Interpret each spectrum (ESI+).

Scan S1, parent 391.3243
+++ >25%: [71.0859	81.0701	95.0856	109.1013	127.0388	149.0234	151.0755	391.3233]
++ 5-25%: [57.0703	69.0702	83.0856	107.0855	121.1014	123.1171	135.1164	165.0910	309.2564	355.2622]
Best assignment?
Fragments with one fitting formula: 135.1164 C10H15+, 123.1171 C9H15+, 109.1013 C8H13+, 107.0855 C8H11+, 95.0856 C7H11+, 83.0856 C6H11+, 81.0701 C6H9+, 71.0859 C5H11+, 69.0702 C5H9+, 57.0703 C4H9+. Formula candidates: C22H47O3S+ 0.43. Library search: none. RT 5.6 min.

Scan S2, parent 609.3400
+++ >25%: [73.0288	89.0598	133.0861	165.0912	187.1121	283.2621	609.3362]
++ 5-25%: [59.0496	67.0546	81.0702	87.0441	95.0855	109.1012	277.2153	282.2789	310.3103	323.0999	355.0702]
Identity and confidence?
[M+Na]+ of C34H50O8, probably Cc1cc(CCC(=O)OCCOCCOCCOC(=O)CCc2cc(C)c(O)c(C(C)(C)C)c2)cc(C(C)(C)C)c1O. Class: Benzene and substituted derivatives. Another ion of the same compound would help confirm this. Confidence 0.76. RT 5.6 min.
Assigned peaks: 59.0496: C3H7O+; 67.0546: C5H7+; 73.0288: C3H5O2+; 81.0702: C6H9+; 87.0441: C4H7O2+; 95.0855: C7H11+; 109.1012: C8H13+; 165.0912: C10H13O2+; 187.1121: C13H15O+; 283.2621: C18H35O2+; 609.3362: precursor

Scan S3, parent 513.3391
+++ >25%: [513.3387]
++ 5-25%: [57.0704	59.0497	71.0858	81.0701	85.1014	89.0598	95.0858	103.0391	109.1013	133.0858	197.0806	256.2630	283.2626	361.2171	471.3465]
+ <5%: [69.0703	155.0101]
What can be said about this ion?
Fragments with one fitting formula: 109.1013 C8H13+, 103.0391 C4H7O3+, 95.0858 C7H11+, 89.0598 C4H9O2+, 85.1014 C6H13+, 81.0701 C6H9+, 71.0858 C5H11+, 69.0703 C5H9+, 59.0497 C3H7O+, 57.0704 C4H9+. No formula scored well. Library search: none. RT 5.6 min.

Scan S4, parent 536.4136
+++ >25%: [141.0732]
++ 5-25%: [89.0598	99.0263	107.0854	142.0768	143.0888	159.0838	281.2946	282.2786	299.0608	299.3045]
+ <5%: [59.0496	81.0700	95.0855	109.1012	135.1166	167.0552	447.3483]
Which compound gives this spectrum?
Formula candidates: C32H58NO3S+ 0.87. If C32H58NO3S+: assigned ions: 282.2786 C18H36NO+, 159.0838 C8H15OS+, 143.0888 C8H15S+, 141.0732 C8H13S+, 135.1166 C10H15+, 109.1012 C8H13+, 107.0854 C8H11+, 99.0263 C5H7S+, 95.0855 C7H11+, 81.0700 C6H9+. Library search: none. RT 5.6 min.

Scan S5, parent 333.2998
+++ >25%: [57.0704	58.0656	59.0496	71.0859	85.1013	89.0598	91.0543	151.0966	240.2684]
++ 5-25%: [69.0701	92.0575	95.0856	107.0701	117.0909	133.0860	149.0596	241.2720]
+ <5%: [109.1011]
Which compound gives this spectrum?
[M+H]+ of C19H40O4; a weak lead is 2-[2-(2-tridecoxyethoxy)ethoxy]ethanol, CCCCCCCCCCCCCOCCOCCOCCO or something close to it. Class: Organooxygen compounds. Confidence 0.55. RT 5.6 min.
Assigned peaks: 57.0704: C4H9+; 59.0496: C3H7O+; 69.0701: C5H9+; 71.0859: C5H11+; 85.1013: C6H13+; 91.0543: C7H7+; 95.0856: C7H11+; 107.0701: C4H11O3+; 109.1011: C8H13+; 117.0909: C6H13O2+; 151.0966: C6H15O4+
Structure candidates for C19H40O4 [M+H]+, most likely first: 2-[2-(2-tridecoxyethoxy)ethoxy]ethanol, CCCCCCCCCCCCCOCCOCCOCCO: 55%; 2-[2-[2-(11-methyldodecoxy)ethoxy]ethoxy]ethanol, CC(C)CCCCCCCCCCOCCOCCOCCO: 6%; other: 39%

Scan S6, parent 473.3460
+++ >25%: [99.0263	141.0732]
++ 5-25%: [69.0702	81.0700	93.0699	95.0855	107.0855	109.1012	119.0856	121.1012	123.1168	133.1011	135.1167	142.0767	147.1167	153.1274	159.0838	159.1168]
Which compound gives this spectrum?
Fragments with one fitting formula: 159.1168 C12H15+, 147.1167 C11H15+, 135.1167 C10H15+, 133.1011 C10H13+, 123.1168 C9H15+, 119.0856 C9H11+, 109.1012 C8H13+, 107.0855 C8H11+, 95.0855 C7H11+, 93.0699 C7H9+, 81.0700 C6H9+, 69.0702 C5H9+. No formula scored well. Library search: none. RT 5.6 min.

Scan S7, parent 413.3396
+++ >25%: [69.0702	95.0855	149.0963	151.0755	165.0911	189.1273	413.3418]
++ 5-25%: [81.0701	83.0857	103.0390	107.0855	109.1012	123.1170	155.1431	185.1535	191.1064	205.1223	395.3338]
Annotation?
Fragments with one fitting formula: 123.1170 C9H15+, 109.1012 C8H13+, 107.0855 C8H11+, 103.0390 C4H7O3+, 95.0855 C7H11+, 83.0857 C6H11+, 81.0701 C6H9+, 69.0702 C5H9+. Formula candidates: C23H45N2O4+ 0.12. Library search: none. RT 5.6 min.

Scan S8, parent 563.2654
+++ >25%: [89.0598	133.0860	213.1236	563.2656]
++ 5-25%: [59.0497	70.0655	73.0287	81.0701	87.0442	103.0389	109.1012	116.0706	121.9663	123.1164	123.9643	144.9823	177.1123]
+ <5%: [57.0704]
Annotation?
Fragments with one fitting formula: 123.1164 C9H15+, 116.0706 C5H10NO2+, 109.1012 C8H13+, 103.0389 C4H7O3+, 89.0598 C4H9O2+, 87.0442 C4H7O2+, 81.0701 C6H9+, 73.0287 C3H5O2+, 70.0655 C4H8N+, 59.0497 C3H7O+, 57.0704 C4H9+. No formula scored well. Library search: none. RT 5.6 min.

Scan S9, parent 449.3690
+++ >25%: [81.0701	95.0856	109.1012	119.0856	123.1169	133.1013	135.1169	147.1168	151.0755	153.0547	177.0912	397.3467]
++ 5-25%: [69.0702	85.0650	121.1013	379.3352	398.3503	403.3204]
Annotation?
Fragments with one fitting formula: 147.1168 C11H15+, 135.1169 C10H15+, 133.1013 C10H13+, 123.1169 C9H15+, 119.0856 C9H11+, 109.1012 C8H13+, 95.0856 C7H11+, 81.0701 C6H9+, 69.0702 C5H9+. No formula scored well. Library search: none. RT 5.6 min.

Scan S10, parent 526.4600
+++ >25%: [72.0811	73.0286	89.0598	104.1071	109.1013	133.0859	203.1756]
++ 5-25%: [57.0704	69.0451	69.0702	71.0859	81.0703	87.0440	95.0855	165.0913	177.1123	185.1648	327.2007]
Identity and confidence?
Best ion formula, uncertain: C30H60N3O4+. A better scan would help confirm this. Confidence 0.72. RT 5.6 min.
Assigned peaks: 57.0704: C4H9+; 69.0451: C3H5N2+; 69.0702: C5H9+; 71.0859: C5H11+; 72.0811: C4H10N+; 73.0286: C3H5O2+; 81.0703: C6H9+; 87.0440: C4H7O2+; 95.0855: C7H11+; 104.1071: C5H14NO+; 109.1013: C8H13+; 165.0913: C10H13O2+; 185.1648: C10H21N2O+; 203.1756: C10H23N2O2+

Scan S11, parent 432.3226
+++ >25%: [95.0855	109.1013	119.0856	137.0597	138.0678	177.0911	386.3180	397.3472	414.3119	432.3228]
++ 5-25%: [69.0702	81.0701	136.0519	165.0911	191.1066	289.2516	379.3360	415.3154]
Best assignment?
Losses from the precursor: H2O to 414.3119, CH2O2 to 386.3180. Fragments with one fitting formula: 119.0856 C9H11+, 109.1013 C8H13+, 95.0855 C7H11+, 81.0701 C6H9+, 69.0702 C5H9+. No formula scored well. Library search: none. RT 5.7 min.

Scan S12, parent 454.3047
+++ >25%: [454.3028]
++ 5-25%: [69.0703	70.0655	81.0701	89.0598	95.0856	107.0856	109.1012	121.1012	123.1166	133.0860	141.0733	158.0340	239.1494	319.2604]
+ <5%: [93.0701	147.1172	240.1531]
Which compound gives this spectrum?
Fragments with one fitting formula: 147.1172 C11H15+, 123.1166 C9H15+, 109.1012 C8H13+, 107.0856 C8H11+, 95.0856 C7H11+, 93.0701 C7H9+, 89.0598 C4H9O2+, 81.0701 C6H9+, 70.0655 C4H8N+, 69.0703 C5H9+. No formula scored well. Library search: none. RT 5.7 min.

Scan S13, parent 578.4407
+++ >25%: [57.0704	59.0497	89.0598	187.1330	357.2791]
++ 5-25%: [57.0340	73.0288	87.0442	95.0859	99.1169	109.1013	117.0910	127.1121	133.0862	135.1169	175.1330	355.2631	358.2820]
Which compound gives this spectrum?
Fragments with one fitting formula: 135.1169 C10H15+, 127.1121 C8H15O+, 109.1013 C8H13+, 99.1169 C7H15+, 95.0859 C7H11+, 89.0598 C4H9O2+, 87.0442 C4H7O2+, 73.0288 C3H5O2+, 59.0497 C3H7O+, 57.0704 C4H9+, 57.0340 C3H5O+. No formula scored well. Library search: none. RT 5.7 min.

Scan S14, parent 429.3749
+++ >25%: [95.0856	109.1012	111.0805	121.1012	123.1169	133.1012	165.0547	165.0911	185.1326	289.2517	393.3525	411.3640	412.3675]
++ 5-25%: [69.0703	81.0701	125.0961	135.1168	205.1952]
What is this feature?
C29H49O2+; most likely C29H48O2 as [M+H]+. No structure assigned. Class: Steroids and steroid derivatives. Confidence 0.89. RT 5.7 min.
Assigned peaks: 69.0703: C5H9+; 81.0701: C6H9+; 95.0856: C7H11+; 109.1012: C8H13+; 111.0805: C7H11O+; 123.1169: C9H15+; 125.0961: C8H13O+; 133.1012: C10H13+; 135.1168: C10H15+; 165.0911: C10H13O2+; 185.1326: C14H17+; 205.1952: C15H25+; 289.2517: C20H33O+; 393.3525: C29H45+; 411.3640: C29H47O+

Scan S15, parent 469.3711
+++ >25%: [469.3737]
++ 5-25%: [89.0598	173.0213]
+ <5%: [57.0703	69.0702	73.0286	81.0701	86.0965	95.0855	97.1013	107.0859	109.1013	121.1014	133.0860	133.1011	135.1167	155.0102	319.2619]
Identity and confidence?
Fragments with one fitting formula: 135.1167 C10H15+, 133.1011 C10H13+, 109.1013 C8H13+, 107.0859 C8H11+, 97.1013 C7H13+, 95.0855 C7H11+, 89.0598 C4H9O2+, 86.0965 C5H12N+, 81.0701 C6H9+, 73.0286 C3H5O2+, 69.0702 C5H9+, 57.0703 C4H9+. No formula scored well. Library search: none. RT 5.7 min.

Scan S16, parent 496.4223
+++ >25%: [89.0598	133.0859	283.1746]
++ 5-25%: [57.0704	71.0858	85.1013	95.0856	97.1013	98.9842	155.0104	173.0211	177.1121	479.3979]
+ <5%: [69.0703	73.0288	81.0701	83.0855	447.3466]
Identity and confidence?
[M+NH4]+ of C26H54O7; a weak lead is 3,6,9,12,15,18-Hexaoxadotriacontan-1-ol, CCCCCCCCCCCCCCOCCOCCOCCOCCOCCOCCO or something close to it. Class: Organooxygen compounds. Confidence 0.53. RT 5.7 min.
Assigned peaks: 57.0704: C4H9+; 71.0858: C5H11+; 73.0288: C3H5O2+; 81.0701: C6H9+; 83.0855: C6H11+; 85.1013: C6H13+; 95.0856: C7H11+; 97.1013: C7H13+; 283.1746: C12H27O7+
Structure candidates for C26H54O7 [M+NH4]+, most likely first: 3,6,9,12,15,18-Hexaoxadotriacontan-1-ol, CCCCCCCCCCCCCCOCCOCCOCCOCCOCCOCCO: 53%; CCCCCCCCCCCCCCC(O)COCCOCCOCCOCCOCCO: 4%; other: 43%

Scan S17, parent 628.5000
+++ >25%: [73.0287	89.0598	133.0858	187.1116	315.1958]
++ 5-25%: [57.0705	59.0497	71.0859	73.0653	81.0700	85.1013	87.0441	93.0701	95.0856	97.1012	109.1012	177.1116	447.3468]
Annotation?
C32H70NO10+; most likely C32H66O10 as [M+NH4]+. No structure assigned. Class: Organooxygen compounds. Confidence 0.80. RT 5.7 min.
Assigned peaks: 57.0705: C4H9+; 59.0497: C3H7O+; 71.0859: C5H11+; 73.0287: C3H5O2+; 73.0653: C4H9O+; 81.0700: C6H9+; 85.1013: C6H13+; 87.0441: C4H7O2+; 89.0598: C4H9O2+; 93.0701: C7H9+; 95.0856: C7H11+; 97.1012: C7H13+; 109.1012: C8H13+; 133.0858: C6H13O3+; 177.1116: C8H17O4+; 187.1116: C13H15O+; 315.1958: C20H27O3+
Structure candidates for C32H66O10 [M+NH4]+, most likely first: CCCCCCCCCCCCCCOCCOCCOCCOCCOCCOCCOCCOCCOCCO: 30%; CCCCCCCCCCCCOCC(CC)OCCOCCOCCOCCOCCOCCOCCOCCO: 7%; CCCCCCCCOCCOCCOCCOCCOCCOCCOCCOCCOCCOCCCCCC: 4%; CCCCCCCOCCOCCOCCOCCOCCOCCOCCOCCOCCOCCCCCCC: 4%; CCCCCCCCCCCCOCCCCOCCOCCOCCOCCOCCOCCOCCOCCO: 4%; other: 51%

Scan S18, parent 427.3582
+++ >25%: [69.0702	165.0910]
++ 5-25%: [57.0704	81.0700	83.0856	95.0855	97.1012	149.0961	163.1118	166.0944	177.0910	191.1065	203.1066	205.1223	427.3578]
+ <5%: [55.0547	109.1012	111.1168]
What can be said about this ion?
C29H47O2+; most likely C29H46O2 as [M+H]+. No structure assigned. Class: Prenol lipids. Confidence 0.84. RT 5.7 min.
Assigned peaks: 55.0547: C4H7+; 57.0704: C4H9+; 69.0702: C5H9+; 81.0700: C6H9+; 83.0856: C6H11+; 95.0855: C7H11+; 97.1012: C7H13+; 109.1012: C8H13+; 111.1168: C8H15+; 149.0961: C10H13O+; 163.1118: C11H15O+; 165.0910: C10H13O2+; 177.0910: C11H13O2+; 191.1065: C12H15O2+; 203.1066: C13H15O2+; 205.1223: C13H17O2+; 427.3578: precursor
Structure candidates for C29H46O2 [M+H]+, most likely first: CC(C)=CCCC(C)=CCCC(C)CCCC1(C)CCc2c(C)c(O)c(C)c(C)c2O1: 49%; other: 51%

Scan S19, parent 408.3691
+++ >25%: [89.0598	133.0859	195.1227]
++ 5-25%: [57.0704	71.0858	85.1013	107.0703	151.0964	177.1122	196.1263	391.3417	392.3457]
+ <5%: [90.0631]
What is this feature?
[M+NH4]+ of C22H46O5; a weak lead is 2-[2-[2-(2-tetradecoxyethoxy)ethoxy]ethoxy]ethanol, CCCCCCCCCCCCCCOCCOCCOCCOCCO or something close to it. Class: Organooxygen compounds. Confidence 0.69. RT 5.7 min.
Assigned peaks: 57.0704: C4H9+; 71.0858: C5H11+; 85.1013: C6H13+; 107.0703: C4H11O3+; 151.0964: C6H15O4+; 195.1227: C8H19O5+; 391.3417: C22H47O5+
Structure candidates for C22H46O5 [M+NH4]+, most likely first: 2-[2-[2-(2-tetradecoxyethoxy)ethoxy]ethoxy]ethanol, CCCCCCCCCCCCCCOCCOCCOCCOCCO: 69%; other: 31%

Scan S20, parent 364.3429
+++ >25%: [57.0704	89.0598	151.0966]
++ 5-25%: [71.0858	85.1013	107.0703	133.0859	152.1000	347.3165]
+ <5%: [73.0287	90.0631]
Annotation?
[M+NH4]+ of C20H42O4; a weak lead is 2-[2-(2-tetradecoxyethoxy)ethoxy]ethanol, CCCCCCCCCCCCCCOCCOCCOCCO or something close to it. Class: Organooxygen compounds. Confidence 0.59. RT 5.7 min.
Assigned peaks: 57.0704: C4H9+; 71.0858: C5H11+; 73.0287: C3H5O2+; 85.1013: C6H13+; 107.0703: C4H11O3+; 151.0966: C6H15O4+; 347.3165: C20H43O4+
Structure candidates for C20H42O4 [M+NH4]+, most likely first: 2-[2-(2-tetradecoxyethoxy)ethoxy]ethanol, CCCCCCCCCCCCCCOCCOCCOCCO: 59%; other: 41%

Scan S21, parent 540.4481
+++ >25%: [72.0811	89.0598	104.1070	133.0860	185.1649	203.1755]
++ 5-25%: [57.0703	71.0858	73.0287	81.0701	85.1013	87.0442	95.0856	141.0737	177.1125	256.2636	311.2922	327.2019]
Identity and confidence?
Best ion formula, uncertain: C28H62NO8+. A better scan would help confirm this. Confidence 0.69. RT 5.7 min.
Assigned peaks: 57.0703: C4H9+; 71.0858: C5H11+; 73.0287: C3H5O2+; 81.0701: C6H9+; 85.1013: C6H13+; 87.0442: C4H7O2+; 95.0856: C7H11+; 256.2636: C16H34NO+; 327.2019: C14H31O8+

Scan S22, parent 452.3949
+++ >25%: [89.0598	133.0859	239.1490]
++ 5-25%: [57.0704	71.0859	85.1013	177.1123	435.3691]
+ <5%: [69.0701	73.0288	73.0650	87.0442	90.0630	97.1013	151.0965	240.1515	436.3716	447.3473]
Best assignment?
[M+NH4]+ of C24H50O6; a weak lead is CCCCCCCCCCCCCCOCCOCCOCCOCCOCCO or something close to it. Class: Organooxygen compounds. Confidence 0.55. RT 5.7 min.
Assigned peaks: 57.0704: C4H9+; 69.0701: C5H9+; 71.0859: C5H11+; 85.1013: C6H13+; 151.0965: C6H15O4+; 239.1490: C10H23O6+; 435.3691: C24H51O6+
Structure candidates for C24H50O6 [M+NH4]+, most likely first: CCCCCCCCCCCCCCOCCOCCOCCOCCOCCO: 55%; other: 45%

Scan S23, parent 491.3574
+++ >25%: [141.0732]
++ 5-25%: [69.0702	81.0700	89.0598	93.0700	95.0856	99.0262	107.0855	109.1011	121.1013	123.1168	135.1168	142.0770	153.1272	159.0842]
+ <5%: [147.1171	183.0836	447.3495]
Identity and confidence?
Fragments with one fitting formula: 135.1168 C10H15+, 123.1168 C9H15+, 109.1011 C8H13+, 107.0855 C8H11+, 95.0856 C7H11+, 93.0700 C7H9+, 89.0598 C4H9O2+, 81.0700 C6H9+, 69.0702 C5H9+. No formula scored well. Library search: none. RT 5.7 min.

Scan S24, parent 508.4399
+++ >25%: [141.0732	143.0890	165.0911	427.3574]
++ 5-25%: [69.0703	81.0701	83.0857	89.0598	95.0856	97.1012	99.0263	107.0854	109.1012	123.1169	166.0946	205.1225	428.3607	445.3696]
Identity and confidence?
Fragments with one fitting formula: 123.1169 C9H15+, 109.1012 C8H13+, 107.0854 C8H11+, 97.1012 C7H13+, 95.0856 C7H11+, 89.0598 C4H9O2+, 83.0857 C6H11+, 81.0701 C6H9+, 69.0703 C5H9+. No formula scored well. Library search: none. RT 5.7 min.

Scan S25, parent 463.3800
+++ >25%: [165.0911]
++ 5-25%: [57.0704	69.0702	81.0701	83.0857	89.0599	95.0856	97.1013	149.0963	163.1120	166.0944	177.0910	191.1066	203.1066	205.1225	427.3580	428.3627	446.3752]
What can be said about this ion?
[M+H]+ of C29H50O4; a weak lead is Cc1c(C)c2c(c(C)c1O)CCC(C)(CCCC(C)CCCC(C)(O)CCCC(C)(C)O)O2 or something close to it. Class: Prenol lipids. Confidence 0.51. RT 5.7 min.
Assigned peaks: 57.0704: C4H9+; 69.0702: C5H9+; 81.0701: C6H9+; 83.0857: C6H11+; 95.0856: C7H11+; 97.1013: C7H13+; 149.0963: C10H13O+; 163.1120: C11H15O+; 165.0911: C10H13O2+; 177.0910: C11H13O2+; 191.1066: C12H15O2+; 203.1066: C13H15O2+; 205.1225: C13H17O2+; 427.3580: C29H47O2+
Structure candidates for C29H50O4 [M+H]+, most likely first: Cc1c(C)c2c(c(C)c1O)CCC(C)(CCCC(C)CCCC(C)(O)CCCC(C)(C)O)O2: 15%; Cc1c(C)c2c(c(C)c1O)CCC(C)(CCCC(C)CC(O)CC(C)CCCC(C)(C)O)O2: 5%; other: 80%

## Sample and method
Sample origin: Rattus norvegicus
MS platform: Q Exactive
Material: feces
Study: ONR RatStudy
Accession: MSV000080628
